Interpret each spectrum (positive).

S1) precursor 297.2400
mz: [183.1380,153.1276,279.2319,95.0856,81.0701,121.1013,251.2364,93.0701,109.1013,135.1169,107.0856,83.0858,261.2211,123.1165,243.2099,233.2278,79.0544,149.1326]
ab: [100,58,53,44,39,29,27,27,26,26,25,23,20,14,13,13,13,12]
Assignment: By mass alone: 95.0856 C7H11+, 93.0701 C7H9+, 83.0858 C6H11+, 81.0701 C6H9+, 79.0544 C6H7+. Formula: undetermined. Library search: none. RT 1049 s.

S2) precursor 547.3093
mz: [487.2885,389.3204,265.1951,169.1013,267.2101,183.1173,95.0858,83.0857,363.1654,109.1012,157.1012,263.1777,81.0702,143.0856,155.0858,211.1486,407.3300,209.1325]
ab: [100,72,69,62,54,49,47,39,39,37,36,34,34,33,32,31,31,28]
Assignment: Neutral losses: C2H4O2 to 487.2885. By mass alone: 169.1013 C13H13+, 157.1012 C12H13+, 155.0858 C12H11+, 143.0856 C11H11+, 109.1012 C8H13+, 95.0858 C7H11+, 83.0857 C6H11+, 81.0702 C6H9+. Formula: undetermined. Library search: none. RT 1061 s.

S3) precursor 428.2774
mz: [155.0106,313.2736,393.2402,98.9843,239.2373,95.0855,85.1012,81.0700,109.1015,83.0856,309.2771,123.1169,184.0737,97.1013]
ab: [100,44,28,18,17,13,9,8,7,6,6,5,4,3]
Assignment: Likely the lipid LPA 16:0 (C19H39O7P, [M+NH4]+). RT 1029 s.
Assigned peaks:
  393.2402: C19H38O6P+
  239.2373: C16H31O+
  155.0106: C3H8O5P+
  123.1169: C9H15+
  109.1015: C8H13+
  98.9843: H4O4P+
  95.0855: C7H11+
  85.1012: C6H13+
  83.0856: C6H11+
  81.0700: C6H9+

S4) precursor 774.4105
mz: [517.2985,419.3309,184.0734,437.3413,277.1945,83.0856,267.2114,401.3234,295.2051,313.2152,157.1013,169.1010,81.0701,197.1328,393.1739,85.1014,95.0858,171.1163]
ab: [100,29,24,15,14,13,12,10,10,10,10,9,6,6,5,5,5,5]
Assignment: By mass alone: 169.1010 C13H13+, 157.1013 C12H13+, 85.1014 C6H13+, 83.0856 C6H11+, 81.0701 C6H9+. Formula: undetermined. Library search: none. RT 1014 s.

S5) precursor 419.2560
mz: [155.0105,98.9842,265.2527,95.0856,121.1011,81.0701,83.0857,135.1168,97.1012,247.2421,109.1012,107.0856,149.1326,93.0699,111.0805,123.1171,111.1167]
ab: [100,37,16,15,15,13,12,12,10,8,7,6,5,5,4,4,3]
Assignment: Tentatively CPA(18:1(9Z)/0:0), CCCCCCCCC=CCCCCCCCC(=O)OCC1COP(=O)(O)O1 or a related isomer (C21H39O6P, [M+H]+). Likely class: Glycerophospholipids. RT 1045 s.
Assigned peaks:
  265.2527: C18H33O+
  247.2421: C18H31+
  155.0105: C3H8O5P+
  149.1326: C11H17+
  135.1168: C10H15+
  121.1011: C9H13+
  111.0805: C7H11O+
  109.1012: C8H13+
  107.0856: C8H11+
  98.9842: H4O4P+
  97.1012: C7H13+
  95.0856: C7H11+
  93.0699: C7H9+
  83.0857: C6H11+
  81.0701: C6H9+

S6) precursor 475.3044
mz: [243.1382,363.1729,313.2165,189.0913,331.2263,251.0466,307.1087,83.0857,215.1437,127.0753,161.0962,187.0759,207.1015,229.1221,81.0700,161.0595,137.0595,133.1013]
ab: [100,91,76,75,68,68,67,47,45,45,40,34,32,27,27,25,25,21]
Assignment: Likely formula C28H42O6 ([M+H]+, ion C28H43O6+). Likely class: Prenol lipids. RT 1063 s.
Assigned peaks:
  331.2263: C21H31O3+
  313.2165: C21H29O2+
  243.1382: C16H19O2+
  229.1221: C15H17O2+
  215.1437: C15H19O+
  207.1015: C12H15O3+
  189.0913: C12H13O2+
  187.0759: C12H11O2+
  161.0962: C11H13O+
  161.0595: C10H9O2+
  137.0595: C8H9O2+
  133.1013: C10H13+
  127.0753: C7H11O2+
  83.0857: C6H11+
  81.0700: C6H9+

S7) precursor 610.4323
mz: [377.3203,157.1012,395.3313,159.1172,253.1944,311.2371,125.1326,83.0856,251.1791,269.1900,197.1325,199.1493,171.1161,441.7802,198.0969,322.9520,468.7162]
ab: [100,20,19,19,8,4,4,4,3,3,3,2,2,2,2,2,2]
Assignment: Likely formula C34H56O8 ([M+NH4]+, ion C34H60NO8+). Much of the strong signal is not assigned to this ion. RT 1014 s.

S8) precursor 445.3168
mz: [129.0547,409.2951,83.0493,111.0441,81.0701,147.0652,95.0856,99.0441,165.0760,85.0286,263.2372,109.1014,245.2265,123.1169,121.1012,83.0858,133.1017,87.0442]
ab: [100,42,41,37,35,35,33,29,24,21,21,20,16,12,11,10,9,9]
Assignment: Likely formula C24H44O7 ([M+H]+, ion C24H45O7+). RT 1011 s.
Assigned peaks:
  409.2951: C24H41O5+
  263.2372: C18H31O+
  165.0760: C6H13O5+
  147.0652: C6H11O4+
  133.1017: C10H13+
  129.0547: C6H9O3+
  123.1169: C9H15+
  121.1012: C9H13+
  111.0441: C6H7O2+
  109.1014: C8H13+
  99.0441: C5H7O2+
  95.0856: C7H11+
  87.0442: C4H7O2+
  85.0286: C4H5O2+
  83.0858: C6H11+
  83.0493: C5H7O+
  81.0701: C6H9+

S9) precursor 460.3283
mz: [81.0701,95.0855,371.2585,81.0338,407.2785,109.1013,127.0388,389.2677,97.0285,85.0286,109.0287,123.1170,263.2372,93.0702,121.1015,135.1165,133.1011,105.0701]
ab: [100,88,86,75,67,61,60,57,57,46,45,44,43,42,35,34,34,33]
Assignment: Tentatively the lipid FA 18:2 ester of glucose (C24H42O7, [M+NH4]+). RT 1014 s.
Assigned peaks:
  407.2785: C24H39O5+
  389.2677: C24H37O4+
  371.2585: C24H35O3+
  263.2372: C18H31O+
  135.1165: C10H15+
  133.1011: C10H13+
  127.0388: C6H7O3+
  123.1170: C9H15+
  121.1015: C9H13+
  109.1013: C8H13+
  109.0287: C6H5O2+
  105.0701: C8H9+
  97.0285: C5H5O2+
  95.0855: C7H11+
  93.0702: C7H9+
  85.0286: C4H5O2+
  81.0701: C6H9+
  81.0338: C5H5O+

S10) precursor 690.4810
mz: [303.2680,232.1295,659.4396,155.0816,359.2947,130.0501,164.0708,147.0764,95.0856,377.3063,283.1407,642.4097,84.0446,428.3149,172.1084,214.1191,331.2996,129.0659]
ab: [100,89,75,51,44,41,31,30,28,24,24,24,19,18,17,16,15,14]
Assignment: Neutral losses: CH5N to 659.4396. By mass alone: 147.0764 C5H11N2O3+, 130.0501 C5H8NO3+, 129.0659 C5H9N2O2+, 95.0856 C7H11+, 84.0446 C4H6NO+. Possible markers: 84.0446 (glutamate or glutamine fragment). Formula: undetermined. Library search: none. RT 1044 s.

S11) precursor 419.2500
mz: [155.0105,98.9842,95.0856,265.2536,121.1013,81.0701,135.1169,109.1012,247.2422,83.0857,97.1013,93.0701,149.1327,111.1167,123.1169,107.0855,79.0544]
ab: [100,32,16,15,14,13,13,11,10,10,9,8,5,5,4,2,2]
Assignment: By mass alone: 149.1327 C11H17+, 135.1169 C10H15+, 121.1013 C9H13+, 111.1167 C8H15+, 109.1012 C8H13+, 97.1013 C7H13+, 95.0856 C7H11+, 93.0701 C7H9+, 83.0857 C6H11+, 81.0701 C6H9+. Formula: undetermined. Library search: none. RT 1046 s.

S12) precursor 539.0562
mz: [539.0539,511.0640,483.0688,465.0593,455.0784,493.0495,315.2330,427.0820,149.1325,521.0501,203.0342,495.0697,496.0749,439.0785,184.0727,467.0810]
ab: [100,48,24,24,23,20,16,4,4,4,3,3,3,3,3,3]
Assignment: Neutral losses: CH2O2 to 493.0495. By mass alone: 149.1325 C11H17+. Formula: undetermined. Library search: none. RT 1061 s.

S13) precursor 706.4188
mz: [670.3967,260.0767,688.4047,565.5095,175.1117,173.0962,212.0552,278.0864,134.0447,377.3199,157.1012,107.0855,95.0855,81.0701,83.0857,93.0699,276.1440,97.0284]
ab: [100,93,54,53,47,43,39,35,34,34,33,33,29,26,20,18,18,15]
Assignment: Tentative composition C38H60NO11+. RT 1018 s.
Assigned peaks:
  688.4047: C38H58NO10+
  670.3967: C38H56NO9+
  377.3199: C28H41+
  278.0864: C10H16NO8+
  276.1440: C12H22NO6+
  260.0767: C10H14NO7+
  212.0552: C9H10NO5+
  175.1117: C12H15O+
  173.0962: C12H13O+
  157.1012: C12H13+
  134.0447: C4H8NO4+
  107.0855: C8H11+
  97.0284: C5H5O2+
  95.0855: C7H11+
  93.0699: C7H9+
  83.0857: C6H11+
  81.0701: C6H9+

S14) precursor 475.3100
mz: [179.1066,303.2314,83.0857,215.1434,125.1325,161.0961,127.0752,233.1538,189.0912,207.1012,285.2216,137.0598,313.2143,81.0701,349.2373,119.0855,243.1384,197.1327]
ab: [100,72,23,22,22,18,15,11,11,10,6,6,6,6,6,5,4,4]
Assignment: By mass alone: 125.1325 C9H17+, 83.0857 C6H11+, 81.0701 C6H9+. Ranked ion formulas (unconfirmed): C26H43N4O2S+ (97% of fragment height). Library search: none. RT 1026 s.

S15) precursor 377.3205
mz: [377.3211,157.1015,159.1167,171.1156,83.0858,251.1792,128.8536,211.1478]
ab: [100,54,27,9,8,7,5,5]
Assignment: Tentative composition C28H41+. RT 1009 s.
Assigned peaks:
  377.3211: C28H41+ precursor
  251.1792: C19H23+
  211.1478: C16H19+
  159.1167: C12H15+
  157.1015: C12H13+
  83.0858: C6H11+
Possible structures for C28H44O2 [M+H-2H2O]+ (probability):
  0.05 CC(C)C(C)C=CC(C)C1CCC2C3=CC=C4CC(O)C(O)CC4(C)C3CCC21C
  0.05 CC1=C(C=CC2=CCCC3(C)C2CCC3C(C)C=CC(C)C(C)C)CC(O)CC1O
  0.90 something else

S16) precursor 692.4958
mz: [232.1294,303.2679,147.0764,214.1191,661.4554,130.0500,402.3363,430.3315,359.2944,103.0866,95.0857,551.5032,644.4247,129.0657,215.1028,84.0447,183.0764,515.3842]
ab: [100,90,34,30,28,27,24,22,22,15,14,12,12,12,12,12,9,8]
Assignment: Neutral losses: CH5N to 661.4554. By mass alone: 147.0764 C5H11N2O3+, 130.0500 C5H8NO3+, 129.0657 C5H9N2O2+, 103.0866 C4H11N2O+, 95.0857 C7H11+, 84.0447 C4H6NO+. Ranked ion formulas (unconfirmed): C37H66N5O7+ (96% of fragment height). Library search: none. RT 1051 s.

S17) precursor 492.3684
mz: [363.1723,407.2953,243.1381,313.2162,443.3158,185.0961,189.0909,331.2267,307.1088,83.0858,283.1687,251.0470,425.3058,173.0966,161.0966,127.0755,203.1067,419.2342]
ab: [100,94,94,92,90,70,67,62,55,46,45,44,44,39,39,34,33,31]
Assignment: Tentative composition C29H50NO5+. RT 1061 s.
Assigned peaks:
  443.3158: C28H43O4+
  425.3058: C28H41O3+
  407.2953: C28H39O2+
  331.2267: C21H31O3+
  243.1381: C16H19O2+
  203.1067: C13H15O2+
  189.0909: C12H13O2+
  185.0961: C13H13O+
  173.0966: C12H13O+
  161.0966: C11H13O+
  127.0755: C7H11O2+
  83.0858: C6H11+
Possible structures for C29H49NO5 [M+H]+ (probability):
  0.15 Lipstatin, CCCCCC=CCC=CCC(CC1OC(=O)C1CCCCCC)OC(=O)C(CC(C)C)NC=O
  0.85 something else

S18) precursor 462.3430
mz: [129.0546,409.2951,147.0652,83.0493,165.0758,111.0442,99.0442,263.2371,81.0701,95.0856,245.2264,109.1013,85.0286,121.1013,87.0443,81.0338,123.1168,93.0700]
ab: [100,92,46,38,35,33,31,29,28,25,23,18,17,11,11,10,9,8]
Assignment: Tentative composition C24H48NO7+. This ion alone may not settle the call. RT 1012 s.
Assigned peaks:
  409.2951: C24H41O5+
  245.2264: C18H29+
  165.0758: C6H13O5+
  147.0652: C6H11O4+
  129.0546: C6H9O3+
  123.1168: C9H15+
  121.1013: C9H13+
  111.0442: C6H7O2+
  109.1013: C8H13+
  99.0442: C5H7O2+
  95.0856: C7H11+
  93.0700: C7H9+
  87.0443: C4H7O2+
  85.0286: C4H5O2+
  83.0493: C5H7O+
  81.0701: C6H9+
  81.0338: C5H5O+

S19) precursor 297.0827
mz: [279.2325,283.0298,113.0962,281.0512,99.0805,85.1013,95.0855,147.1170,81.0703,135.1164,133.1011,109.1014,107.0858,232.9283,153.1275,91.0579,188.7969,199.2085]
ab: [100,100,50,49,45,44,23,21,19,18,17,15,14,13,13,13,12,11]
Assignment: By mass alone: 133.1011 C10H13+, 113.0962 C7H13O+, 99.0805 C6H11O+, 95.0855 C7H11+, 85.1013 C6H13+, 81.0703 C6H9+. Formula: undetermined. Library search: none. RT 1036 s.

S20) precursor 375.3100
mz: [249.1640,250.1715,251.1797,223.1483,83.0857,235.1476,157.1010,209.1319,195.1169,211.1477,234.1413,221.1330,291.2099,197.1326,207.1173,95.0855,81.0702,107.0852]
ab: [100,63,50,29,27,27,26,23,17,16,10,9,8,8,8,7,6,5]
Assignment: By mass alone: 157.1010 C12H13+, 107.0852 C8H11+, 95.0855 C7H11+, 83.0857 C6H11+, 81.0702 C6H9+. Formula: undetermined. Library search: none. RT 1041 s.

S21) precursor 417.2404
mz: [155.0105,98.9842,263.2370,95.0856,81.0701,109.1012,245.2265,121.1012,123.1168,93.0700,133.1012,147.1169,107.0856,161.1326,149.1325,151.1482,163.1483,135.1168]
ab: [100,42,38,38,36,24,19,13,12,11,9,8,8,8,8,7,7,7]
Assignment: Tentative composition C21H38O6P+. RT 1005 s.
Assigned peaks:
  263.2370: C18H31O+
  245.2265: C18H29+
  163.1483: C12H19+
  161.1326: C12H17+
  155.0105: C3H8O5P+
  151.1482: C11H19+
  149.1325: C11H17+
  147.1169: C11H15+
  135.1168: C10H15+
  133.1012: C10H13+
  123.1168: C9H15+
  121.1012: C9H13+
  109.1012: C8H13+
  107.0856: C8H11+
  98.9842: H4O4P+
  95.0856: C7H11+
  93.0700: C7H9+
  81.0701: C6H9+
Possible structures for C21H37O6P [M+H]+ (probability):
  0.43 CPA(18:2(9Z,12Z)/0:0), CCCCCC=CCC=CCCCCCCCC(=O)OCC1COP(=O)(O)O1
  0.57 something else

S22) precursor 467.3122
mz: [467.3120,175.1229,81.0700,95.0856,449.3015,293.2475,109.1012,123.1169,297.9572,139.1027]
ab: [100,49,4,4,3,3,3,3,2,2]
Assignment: Ranked ion formulas (unconfirmed): C25H43N2O6+ (86% of fragment height). If right, neutral C25H42N2O6, [M+H]+. Assuming C25H43N2O6+: fragment formulas: 449.3015 C25H41N2O5+, 293.2475 C19H33O2+, 175.1229 C11H15N2+, 123.1169 C9H15+, 109.1012 C8H13+, 95.0856 C7H11+, 81.0700 C6H9+. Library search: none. RT 1037 s.

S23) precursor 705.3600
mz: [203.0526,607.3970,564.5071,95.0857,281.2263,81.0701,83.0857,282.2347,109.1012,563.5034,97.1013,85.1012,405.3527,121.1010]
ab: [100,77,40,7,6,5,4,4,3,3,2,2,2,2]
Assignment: By mass alone: 95.0857 C7H11+, 81.0701 C6H9+. Formula: undetermined. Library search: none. RT 1023 s.

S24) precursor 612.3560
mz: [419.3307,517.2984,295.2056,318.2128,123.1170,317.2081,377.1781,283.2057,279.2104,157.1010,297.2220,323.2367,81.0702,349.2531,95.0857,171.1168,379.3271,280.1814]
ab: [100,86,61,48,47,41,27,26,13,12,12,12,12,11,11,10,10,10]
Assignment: Tentative composition C32H54NO8S+. RT 1015 s.
Assigned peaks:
  517.2984: C30H45O5S+
  419.3307: C30H43O+
  377.1781: C21H29O4S+
  323.2367: C23H31O+
  297.2220: C21H29O+
  295.2056: C21H27O+
  283.2057: C20H27O+
  279.2104: C21H27+
  171.1168: C13H15+
  157.1010: C12H13+
  123.1170: C9H15+
  95.0857: C7H11+
  81.0702: C6H9+
Possible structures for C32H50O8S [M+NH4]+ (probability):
  0.39 Integracide A, C=C(CCC(C)C1CC=C2C3=C(C(O)C(OC(C)=O)C21C)C1(C)CC(O)C(OS(=O)(=O)O)C(C)(C)C1CC3)C(C)C
  0.61 something else

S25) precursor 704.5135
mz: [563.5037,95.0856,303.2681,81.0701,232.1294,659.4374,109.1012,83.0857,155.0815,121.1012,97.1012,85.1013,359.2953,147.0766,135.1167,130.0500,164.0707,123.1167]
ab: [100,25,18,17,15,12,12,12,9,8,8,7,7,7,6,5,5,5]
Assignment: By mass alone: 147.0766 C5H11N2O3+, 135.1167 C10H15+, 130.0500 C5H8NO3+, 123.1167 C9H15+, 121.1012 C9H13+, 109.1012 C8H13+, 97.1012 C7H13+, 95.0856 C7H11+, 85.1013 C6H13+, 83.0857 C6H11+, 81.0701 C6H9+. Ranked ion formulas (unconfirmed): C41H70NO8+ (92% of fragment height). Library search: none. RT 1046 s.

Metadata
Source: Fusarium culmorum
MS platform: Q-Exactive
Preparation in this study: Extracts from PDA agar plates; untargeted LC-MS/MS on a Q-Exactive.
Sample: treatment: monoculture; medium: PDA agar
Data set: Fusarium - Serratia Interaction
Tags: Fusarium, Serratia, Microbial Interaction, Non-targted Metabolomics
